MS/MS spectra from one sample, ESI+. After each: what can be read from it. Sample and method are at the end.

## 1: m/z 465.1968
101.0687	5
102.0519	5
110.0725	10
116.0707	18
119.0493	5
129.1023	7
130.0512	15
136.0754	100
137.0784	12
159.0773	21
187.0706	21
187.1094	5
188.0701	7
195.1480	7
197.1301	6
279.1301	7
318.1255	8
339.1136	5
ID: Likely formula C21H28N4O8 ([M+H]+, ion C21H29N4O8+). This scan alone may not settle the call. Confidence 0.92. tR 141 s.
Fragment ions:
m/z 110.0725 C5H8N3+
m/z 116.0707 C5H10NO2+
m/z 119.0493 C8H7O+
m/z 129.1023 C6H13N2O+
m/z 130.0512 C5H8NO3+
m/z 136.0754 C8H10NO+
m/z 159.0773 C6H11N2O3+
m/z 187.0706 C7H11N2O4+
m/z 187.1094 C8H15N2O3+
m/z 188.0701 C11H10NO2+
m/z 195.1480 C11H19N2O+
m/z 197.1301 C10H17N2O2+
m/z 279.1301 C9H19N4O6+
m/z 318.1255 C19H16N3O2+

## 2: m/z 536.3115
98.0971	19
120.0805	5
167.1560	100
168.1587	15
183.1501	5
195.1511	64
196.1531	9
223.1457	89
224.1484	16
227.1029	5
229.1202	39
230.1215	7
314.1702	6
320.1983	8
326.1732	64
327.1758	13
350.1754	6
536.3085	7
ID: Ion formula probably C26H42N5O7+. Confidence 0.50. tR 185 s.
Fragment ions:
m/z 98.0971 C6H12N+
m/z 120.0805 C8H10N+
m/z 167.1560 C10H19N2+
m/z 183.1501 C10H19N2O+
m/z 195.1511 C11H19N2O+
m/z 227.1029 C10H15N2O4+
m/z 320.1983 C17H26N3O3+
m/z 350.1754 C17H24N3O5+
m/z 536.3085 C26H42N5O7+ (precursor)

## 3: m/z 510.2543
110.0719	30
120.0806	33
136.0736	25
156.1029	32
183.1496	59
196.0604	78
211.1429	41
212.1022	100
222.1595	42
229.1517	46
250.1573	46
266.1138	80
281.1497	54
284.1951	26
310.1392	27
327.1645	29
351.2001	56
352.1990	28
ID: Ion formula probably C26H37N3NaO6+. This ion alone may not settle the call. Confidence 0.71. tR 221 s.
Fragment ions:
m/z 110.0719 C5H8N3+
m/z 120.0806 C8H10N+
m/z 156.1029 C8H14NO2+
m/z 183.1496 C10H19N2O+
m/z 229.1517 C9H22N2NaO3+

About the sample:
Source given for the study: environmental samples
MS platform: maXis
Preparation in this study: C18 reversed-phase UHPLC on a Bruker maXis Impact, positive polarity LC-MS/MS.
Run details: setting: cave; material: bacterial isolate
Title: Cave Bacteria Metabolic Profiling
Keywords: Cave Bacteria
Repository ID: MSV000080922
